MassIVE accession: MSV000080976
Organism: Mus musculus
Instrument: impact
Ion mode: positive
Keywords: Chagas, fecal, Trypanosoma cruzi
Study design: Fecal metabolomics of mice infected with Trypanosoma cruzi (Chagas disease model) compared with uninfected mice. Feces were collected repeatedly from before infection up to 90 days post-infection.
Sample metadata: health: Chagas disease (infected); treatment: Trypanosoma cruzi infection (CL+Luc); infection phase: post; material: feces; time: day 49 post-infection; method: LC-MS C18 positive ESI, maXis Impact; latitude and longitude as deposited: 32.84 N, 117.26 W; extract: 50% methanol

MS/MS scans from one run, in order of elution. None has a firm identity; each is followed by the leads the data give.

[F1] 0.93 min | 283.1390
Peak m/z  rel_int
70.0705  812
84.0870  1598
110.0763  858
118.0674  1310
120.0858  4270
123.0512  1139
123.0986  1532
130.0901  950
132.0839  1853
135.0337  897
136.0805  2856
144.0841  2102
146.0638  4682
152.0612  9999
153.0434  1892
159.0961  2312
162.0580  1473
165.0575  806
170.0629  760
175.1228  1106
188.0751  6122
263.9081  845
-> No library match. Formula: undetermined.

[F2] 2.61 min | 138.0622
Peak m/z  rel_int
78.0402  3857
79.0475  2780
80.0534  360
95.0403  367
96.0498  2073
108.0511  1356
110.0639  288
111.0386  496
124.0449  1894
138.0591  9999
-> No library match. Formula: undetermined. Precursor loses CH2O to 108.0511, C2H4O2 to 78.0402.

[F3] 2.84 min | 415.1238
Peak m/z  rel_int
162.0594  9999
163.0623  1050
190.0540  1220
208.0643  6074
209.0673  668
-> Possibly a dimer of the ion at 208.0643. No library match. Candidate ion formulas, none certain: C14H27N2O8S2+, score 0.10.

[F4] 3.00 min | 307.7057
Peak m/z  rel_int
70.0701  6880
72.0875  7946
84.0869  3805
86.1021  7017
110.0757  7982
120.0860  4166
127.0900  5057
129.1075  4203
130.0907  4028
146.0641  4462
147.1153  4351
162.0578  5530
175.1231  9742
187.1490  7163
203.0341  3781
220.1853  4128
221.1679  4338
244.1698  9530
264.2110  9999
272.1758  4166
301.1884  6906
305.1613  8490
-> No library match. Formula: undetermined.

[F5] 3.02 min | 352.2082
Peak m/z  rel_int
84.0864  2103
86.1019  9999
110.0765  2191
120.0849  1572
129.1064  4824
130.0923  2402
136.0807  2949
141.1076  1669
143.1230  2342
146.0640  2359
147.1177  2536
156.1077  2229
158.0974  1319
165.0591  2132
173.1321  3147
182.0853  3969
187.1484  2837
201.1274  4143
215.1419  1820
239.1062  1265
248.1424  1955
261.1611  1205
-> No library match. Formula: undetermined. Small ions: 158.0974 C11H12N+, 147.1177 C11H15+.

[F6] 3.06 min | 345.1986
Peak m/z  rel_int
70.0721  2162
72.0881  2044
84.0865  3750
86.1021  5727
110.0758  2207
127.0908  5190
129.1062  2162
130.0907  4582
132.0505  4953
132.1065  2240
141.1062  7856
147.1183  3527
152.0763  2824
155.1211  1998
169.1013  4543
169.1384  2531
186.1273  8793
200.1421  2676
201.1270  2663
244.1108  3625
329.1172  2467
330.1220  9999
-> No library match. Formula: undetermined. Small ions: 147.1183 C11H15+.

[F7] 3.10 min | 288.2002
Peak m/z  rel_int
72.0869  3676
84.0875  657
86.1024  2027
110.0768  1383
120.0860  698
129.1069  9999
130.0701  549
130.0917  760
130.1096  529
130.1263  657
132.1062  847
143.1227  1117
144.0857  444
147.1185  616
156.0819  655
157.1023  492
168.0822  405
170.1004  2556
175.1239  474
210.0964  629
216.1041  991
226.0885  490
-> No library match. Formula: undetermined. Small ions: 147.1185 C11H15+.

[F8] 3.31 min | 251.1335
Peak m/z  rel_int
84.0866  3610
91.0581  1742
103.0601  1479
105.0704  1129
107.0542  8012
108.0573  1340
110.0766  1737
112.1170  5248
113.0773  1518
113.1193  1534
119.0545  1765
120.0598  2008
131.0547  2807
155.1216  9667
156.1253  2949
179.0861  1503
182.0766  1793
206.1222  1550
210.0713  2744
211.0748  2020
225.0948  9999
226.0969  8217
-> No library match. Formula: undetermined. Small ions: 105.0704 C8H9+.

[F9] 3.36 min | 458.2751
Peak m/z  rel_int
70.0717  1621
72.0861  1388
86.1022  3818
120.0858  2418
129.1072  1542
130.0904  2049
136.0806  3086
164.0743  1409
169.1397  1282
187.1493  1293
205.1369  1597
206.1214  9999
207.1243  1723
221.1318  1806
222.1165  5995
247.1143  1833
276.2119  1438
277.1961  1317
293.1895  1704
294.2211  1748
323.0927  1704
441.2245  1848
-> Tentative composition C23H40NO8+. This spectrum alone may not be enough to confirm it. Much of the strong signal is not assigned to this ion.

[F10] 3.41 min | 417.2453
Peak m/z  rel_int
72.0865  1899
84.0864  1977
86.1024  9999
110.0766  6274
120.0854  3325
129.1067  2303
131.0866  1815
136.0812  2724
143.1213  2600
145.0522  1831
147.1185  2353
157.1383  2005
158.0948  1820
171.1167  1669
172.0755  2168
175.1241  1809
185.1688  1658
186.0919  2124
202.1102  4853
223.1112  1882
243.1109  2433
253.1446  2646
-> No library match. Formula: undetermined. Small ions: 147.1185 C11H15+, 131.0866 C10H11+.

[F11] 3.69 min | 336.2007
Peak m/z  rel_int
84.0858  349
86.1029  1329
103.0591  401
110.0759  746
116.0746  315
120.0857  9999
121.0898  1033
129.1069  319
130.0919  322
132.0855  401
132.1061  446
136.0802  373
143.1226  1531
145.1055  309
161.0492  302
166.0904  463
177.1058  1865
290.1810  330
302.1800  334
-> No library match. Candidate ion formulas, none certain: C19H30NO2S+, score 0.10.

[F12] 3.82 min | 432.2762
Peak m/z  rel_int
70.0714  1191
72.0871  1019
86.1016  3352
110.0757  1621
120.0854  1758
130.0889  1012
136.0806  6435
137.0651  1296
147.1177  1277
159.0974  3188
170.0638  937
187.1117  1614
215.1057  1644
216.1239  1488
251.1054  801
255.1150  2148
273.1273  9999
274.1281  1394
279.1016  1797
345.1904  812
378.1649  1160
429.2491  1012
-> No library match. Formula: undetermined. Small ions: 147.1177 C11H15+.

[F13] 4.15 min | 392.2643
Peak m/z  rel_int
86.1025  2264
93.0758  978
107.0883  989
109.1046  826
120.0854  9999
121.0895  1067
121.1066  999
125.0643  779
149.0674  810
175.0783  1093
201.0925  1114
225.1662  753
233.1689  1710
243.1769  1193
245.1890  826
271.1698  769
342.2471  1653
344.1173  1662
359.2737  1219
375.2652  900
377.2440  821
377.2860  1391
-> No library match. Candidate ion formulas, none certain: C23H38NO2S+, score 0.09.

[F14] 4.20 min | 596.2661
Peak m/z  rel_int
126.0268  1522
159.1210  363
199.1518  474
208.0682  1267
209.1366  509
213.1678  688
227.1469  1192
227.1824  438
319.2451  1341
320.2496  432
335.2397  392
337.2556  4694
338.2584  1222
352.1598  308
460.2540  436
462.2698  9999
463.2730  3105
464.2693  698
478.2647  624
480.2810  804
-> Tentatively 3-Sulfocholyltaurine, CC(CCC(=O)NCCS(=O)(=O)O)C1CCC2C3C(O)CC4CC(OS(=O)(=O)O)CCC4(C)C3CC(O)C12C or a related isomer (C26H45NO10S2, [M+H]+). Likely class: Steroids and steroid derivatives.
Peak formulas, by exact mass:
m/z 199.1518 C12H23S+
m/z 209.1366 C13H21S+
m/z 213.1678 C13H25S+
m/z 227.1469 C13H23OS+
Structure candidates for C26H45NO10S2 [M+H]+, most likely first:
3-Sulfocholyltaurine, CC(CCC(=O)NCCS(=O)(=O)O)C1CCC2C3C(O)CC4CC(OS(=O)(=O)O)CCC4(C)C3CC(O)C12C 40%
CC(CCC(=O)NCCS(=O)(=O)O)C1CCC2C3C(OS(=O)(=O)O)CC4CC(O)CCC4(C)C3CC(O)C12C 13%
CC(CCC(=O)NCCS(=O)(=O)O)C1CCC2C3C(OS(=O)(=O)O)C(O)C4CC(O)CCC4(C)C3CCC12C 6%
not listed 41%

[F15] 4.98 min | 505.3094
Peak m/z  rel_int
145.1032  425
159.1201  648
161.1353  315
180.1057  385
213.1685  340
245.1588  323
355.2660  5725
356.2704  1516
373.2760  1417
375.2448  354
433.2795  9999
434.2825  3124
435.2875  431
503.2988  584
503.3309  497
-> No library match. Candidate ion formulas, none certain: C23H45N4O6S+, score 0.09.

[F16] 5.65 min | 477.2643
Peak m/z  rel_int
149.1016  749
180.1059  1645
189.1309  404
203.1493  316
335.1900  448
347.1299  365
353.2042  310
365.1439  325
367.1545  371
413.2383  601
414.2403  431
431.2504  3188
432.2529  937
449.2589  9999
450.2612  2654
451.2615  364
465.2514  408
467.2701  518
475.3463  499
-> Tentative composition C25H42KO6+. This ion alone may not settle the call. Much of the strong signal is not assigned to this ion.

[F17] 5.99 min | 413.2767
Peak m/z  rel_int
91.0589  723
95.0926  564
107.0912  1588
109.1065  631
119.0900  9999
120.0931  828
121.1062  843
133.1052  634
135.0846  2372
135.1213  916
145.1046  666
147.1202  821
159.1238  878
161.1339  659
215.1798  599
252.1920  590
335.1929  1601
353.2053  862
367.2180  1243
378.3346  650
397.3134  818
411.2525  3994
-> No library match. Formula: undetermined. Small ions: 161.1339 C12H17+, 159.1238 C6H15N4O+.

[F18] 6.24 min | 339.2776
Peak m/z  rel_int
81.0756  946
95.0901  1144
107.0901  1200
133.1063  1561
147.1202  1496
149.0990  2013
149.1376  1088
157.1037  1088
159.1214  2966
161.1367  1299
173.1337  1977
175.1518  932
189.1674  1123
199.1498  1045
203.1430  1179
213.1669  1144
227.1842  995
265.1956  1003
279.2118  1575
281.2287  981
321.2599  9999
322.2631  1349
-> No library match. Formula: undetermined. Small ions: 173.1337 C13H17+.

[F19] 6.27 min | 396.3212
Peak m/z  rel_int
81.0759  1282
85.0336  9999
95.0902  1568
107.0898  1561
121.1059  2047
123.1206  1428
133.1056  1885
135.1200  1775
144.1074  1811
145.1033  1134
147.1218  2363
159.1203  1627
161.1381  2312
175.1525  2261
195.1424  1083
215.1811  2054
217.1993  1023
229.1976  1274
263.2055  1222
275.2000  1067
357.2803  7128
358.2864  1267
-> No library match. Formula: undetermined.

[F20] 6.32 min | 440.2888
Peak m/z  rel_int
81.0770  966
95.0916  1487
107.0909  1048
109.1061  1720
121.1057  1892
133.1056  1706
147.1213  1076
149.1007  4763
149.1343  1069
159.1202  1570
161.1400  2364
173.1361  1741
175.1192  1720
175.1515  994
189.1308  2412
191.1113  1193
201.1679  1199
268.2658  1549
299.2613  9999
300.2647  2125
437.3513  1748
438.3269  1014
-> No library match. Formula: undetermined. Small ions: 161.1400 C6H17N4O+, 149.1343 C11H17+.

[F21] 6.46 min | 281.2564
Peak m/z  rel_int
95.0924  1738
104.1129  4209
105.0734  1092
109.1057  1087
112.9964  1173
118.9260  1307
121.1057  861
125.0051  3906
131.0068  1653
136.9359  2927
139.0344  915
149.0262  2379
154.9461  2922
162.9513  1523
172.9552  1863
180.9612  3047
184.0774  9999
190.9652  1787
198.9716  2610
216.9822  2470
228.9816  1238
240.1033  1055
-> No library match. Formula: undetermined.

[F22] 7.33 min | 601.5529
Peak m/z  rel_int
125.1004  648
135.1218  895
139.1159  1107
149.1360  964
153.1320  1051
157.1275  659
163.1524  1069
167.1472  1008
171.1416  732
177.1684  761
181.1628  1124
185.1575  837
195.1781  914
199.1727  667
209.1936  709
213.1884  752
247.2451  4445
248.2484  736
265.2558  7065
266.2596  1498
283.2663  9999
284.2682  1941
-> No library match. Candidate ion formulas, none certain: C40H73O3+, score 0.09.

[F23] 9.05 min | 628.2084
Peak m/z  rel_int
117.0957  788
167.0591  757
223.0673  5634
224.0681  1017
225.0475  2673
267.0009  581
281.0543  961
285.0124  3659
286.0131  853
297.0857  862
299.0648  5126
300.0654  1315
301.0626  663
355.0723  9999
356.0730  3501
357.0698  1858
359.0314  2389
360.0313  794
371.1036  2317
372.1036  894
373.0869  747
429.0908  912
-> Reads as siloxane background ion. This scan alone may not settle the call.

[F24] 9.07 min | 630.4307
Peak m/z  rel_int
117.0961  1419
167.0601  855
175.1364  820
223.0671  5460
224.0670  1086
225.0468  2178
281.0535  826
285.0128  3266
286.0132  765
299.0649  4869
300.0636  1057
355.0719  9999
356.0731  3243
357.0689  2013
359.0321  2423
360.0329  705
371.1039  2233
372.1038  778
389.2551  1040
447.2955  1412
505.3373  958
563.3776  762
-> Reads as siloxane background ion.
